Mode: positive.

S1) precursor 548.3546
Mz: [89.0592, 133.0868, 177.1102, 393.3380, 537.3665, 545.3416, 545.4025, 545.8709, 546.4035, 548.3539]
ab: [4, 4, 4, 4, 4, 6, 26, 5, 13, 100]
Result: By mass alone: 89.0592 C4H9O2+. No confident formula. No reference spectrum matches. Observed at 414 s.

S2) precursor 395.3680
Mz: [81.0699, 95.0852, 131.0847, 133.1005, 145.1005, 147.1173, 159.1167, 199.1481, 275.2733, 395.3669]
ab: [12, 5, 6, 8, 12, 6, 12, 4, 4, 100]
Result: Tentative composition C29H47+. Likely class: Steroids and steroid derivatives. Observed at 414 s.
Assigned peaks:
m/z 81.0699 C6H9+
m/z 95.0852 C7H11+
m/z 131.0847 C10H11+
m/z 133.1005 C10H13+
m/z 145.1005 C11H13+
m/z 147.1173 C11H15+
m/z 159.1167 C12H15+
m/z 199.1481 C15H19+
m/z 275.2733 C20H35+
m/z 395.3669 C29H47+ precursor
Possible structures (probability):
Ikshusterol, CCC(CCC(C)C1CCC2C3C(O)C=C4CC(O)CCC4(C)C3CCC12C)C(C)C as [M+H-2H2O]+: 0.19
Stigmast-4-ene-3,6-diol, CCC(CCC(C)C1CCC2C3CC(O)C4=CC(O)CCC4(C)C3CCC12C)C(C)C as [M+H-2H2O]+: 0.04
CCC(CCC(C)C1CCC2C3C=CC4=CC=CCC4(C)C3CCC12C)C(C)C as [M+H]+: 0.04
something else: 0.73

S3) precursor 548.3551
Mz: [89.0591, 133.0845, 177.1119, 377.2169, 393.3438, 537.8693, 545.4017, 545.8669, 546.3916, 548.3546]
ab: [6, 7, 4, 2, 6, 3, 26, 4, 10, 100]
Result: By mass alone: 89.0591 C4H9O2+. Possible markers: 89.0591 (polyethylene glycol unit). No confident formula. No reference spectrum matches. Observed at 413 s.
